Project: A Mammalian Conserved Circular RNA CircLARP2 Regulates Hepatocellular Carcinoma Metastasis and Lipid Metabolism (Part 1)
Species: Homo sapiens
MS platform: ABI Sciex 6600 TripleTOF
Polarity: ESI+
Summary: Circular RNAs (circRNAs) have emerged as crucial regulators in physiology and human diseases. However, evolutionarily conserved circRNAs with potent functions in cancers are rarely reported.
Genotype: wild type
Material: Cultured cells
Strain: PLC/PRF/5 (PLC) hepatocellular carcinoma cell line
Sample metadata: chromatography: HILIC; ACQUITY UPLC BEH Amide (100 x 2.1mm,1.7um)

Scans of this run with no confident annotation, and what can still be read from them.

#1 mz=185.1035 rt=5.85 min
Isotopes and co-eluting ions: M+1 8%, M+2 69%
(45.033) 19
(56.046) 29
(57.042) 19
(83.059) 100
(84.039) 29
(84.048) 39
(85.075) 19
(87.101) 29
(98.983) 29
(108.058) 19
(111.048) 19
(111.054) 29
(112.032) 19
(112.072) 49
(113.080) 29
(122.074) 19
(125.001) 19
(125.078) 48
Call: Tentative composition C7H13N4O2+. This spectrum alone may not be enough to confirm it. Much of the strong signal is not assigned to this ion.

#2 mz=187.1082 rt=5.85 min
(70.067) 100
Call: The ion is C8H15N2O3+. This scan alone may not settle the call.

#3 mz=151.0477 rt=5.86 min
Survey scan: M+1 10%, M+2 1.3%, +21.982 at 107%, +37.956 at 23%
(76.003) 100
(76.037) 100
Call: The ion is C5H8N2NaO2+. Likely class: Carboxylic acids and derivatives. This ion alone may not settle the call.

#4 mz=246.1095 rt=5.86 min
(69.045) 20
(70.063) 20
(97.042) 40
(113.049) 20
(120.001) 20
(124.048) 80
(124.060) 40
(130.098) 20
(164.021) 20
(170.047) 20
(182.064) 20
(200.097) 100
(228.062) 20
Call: Tentative composition C12H17NNaO3+. This ion alone may not settle the call. Much of the strong signal is not assigned to this ion.

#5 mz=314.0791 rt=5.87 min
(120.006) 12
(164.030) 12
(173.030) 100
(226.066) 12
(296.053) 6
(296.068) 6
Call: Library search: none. Tentative formulas, best first: C12H16N3O5S+ (score 0.45, explains 90%).

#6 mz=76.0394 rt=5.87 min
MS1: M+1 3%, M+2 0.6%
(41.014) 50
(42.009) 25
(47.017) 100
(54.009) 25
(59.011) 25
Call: Tentative composition C2H6NO2+. This scan alone may not settle the call. Much of the strong signal is not assigned to this ion.

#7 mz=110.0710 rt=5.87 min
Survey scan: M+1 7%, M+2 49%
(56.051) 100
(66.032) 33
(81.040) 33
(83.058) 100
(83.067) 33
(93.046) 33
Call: The ion is C5H8N3+. This scan alone may not settle the call. Much of the strong signal is not assigned to this ion.

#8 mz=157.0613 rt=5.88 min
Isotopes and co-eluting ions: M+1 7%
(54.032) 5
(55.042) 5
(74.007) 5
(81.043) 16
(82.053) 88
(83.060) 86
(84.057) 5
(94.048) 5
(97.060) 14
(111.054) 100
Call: [M+H]+ of C6H8N2O3, probably O=C(O)C(O)Cc1c[nH]cn1. Likely class: Azoles.
Peaks: 111.054 C5H7N2O+; 83.060 C4H7N2+ (*Cc1c[nH]cn1); 54.032 C3H4N+
Structure candidates for C6H8N2O3 [M+H]+, most likely first: O=C(O)C(O)Cc1c[nH]cn1 0.80; other 0.20

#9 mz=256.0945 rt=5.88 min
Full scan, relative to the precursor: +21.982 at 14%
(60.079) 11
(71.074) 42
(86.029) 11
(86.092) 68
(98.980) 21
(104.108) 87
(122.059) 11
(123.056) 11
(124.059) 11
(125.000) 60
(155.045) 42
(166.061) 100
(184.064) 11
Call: Tentative composition C8H19NO6P+. This scan alone may not settle the call.
Peaks: 166.061 C5H13NO3P+; 125.000 C2H6O4P+; 122.059 C7H8NO+; 60.079 C3H10N+

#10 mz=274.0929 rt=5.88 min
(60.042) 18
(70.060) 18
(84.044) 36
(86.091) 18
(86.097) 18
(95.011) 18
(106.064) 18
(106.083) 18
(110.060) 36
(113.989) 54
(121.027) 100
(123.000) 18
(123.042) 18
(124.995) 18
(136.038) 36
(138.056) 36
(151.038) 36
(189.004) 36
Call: Tentative composition C11H16NO7+.
Peaks: 189.004 C6H5O7+; 151.038 C8H7O3+; 138.056 C7H8NO2+; 136.038 C7H6NO2+; 121.027 C7H5O2+; 110.060 C6H8NO+; 106.064 C7H8N+; 86.097 C5H12N+; 84.044 C4H6NO+
Structure candidates for C11H17NO8 [M+H-H2O]+, most likely first: 5-N-Acetyl-2-deoxy-2,3-didehydro-neuraminic acid, CC(=O)NC1C(O)C=C(C(=O)O)OC1C(O)C(O)CO 0.25; other 0.75

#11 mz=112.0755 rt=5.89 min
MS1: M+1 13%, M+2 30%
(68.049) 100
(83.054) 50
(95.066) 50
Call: Tentative composition C6H10NO+.
Peaks: 68.049 C4H6N+

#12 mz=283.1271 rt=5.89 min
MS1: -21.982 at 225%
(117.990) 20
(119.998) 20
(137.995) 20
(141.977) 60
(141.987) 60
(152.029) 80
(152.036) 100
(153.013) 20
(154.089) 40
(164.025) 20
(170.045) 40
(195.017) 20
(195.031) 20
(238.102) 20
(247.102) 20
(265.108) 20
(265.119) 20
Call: The ion is C11H20N2NaO5+. This ion alone may not settle the call.

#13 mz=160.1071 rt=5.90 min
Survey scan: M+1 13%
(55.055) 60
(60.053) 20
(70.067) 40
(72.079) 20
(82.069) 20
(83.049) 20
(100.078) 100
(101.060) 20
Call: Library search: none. No confident formula. Fragments with one fitting formula: 72.079 C4H10N+, 55.055 C4H7+.

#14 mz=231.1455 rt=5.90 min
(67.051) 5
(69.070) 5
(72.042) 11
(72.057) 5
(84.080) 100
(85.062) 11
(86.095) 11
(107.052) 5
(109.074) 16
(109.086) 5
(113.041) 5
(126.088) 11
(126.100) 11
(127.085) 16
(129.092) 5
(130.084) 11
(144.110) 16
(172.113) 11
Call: Tentative composition C9H19N4O3+. This spectrum alone may not be enough to confirm it.
Peaks: 127.085 C6H11N2O+; 84.080 C5H10N+; 69.070 C5H9+
Structure candidates for C9H18N4O3 [M+H]+, most likely first: 2-acetamido-6-(diaminomethylideneamino)hexanoic acid, CC(=O)NC(CCCCN=C(N)N)C(=O)O 0.33; other 0.67

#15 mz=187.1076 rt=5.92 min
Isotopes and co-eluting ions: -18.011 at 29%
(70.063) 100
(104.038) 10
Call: The ion is C8H15N2O3+. This scan alone may not settle the call.
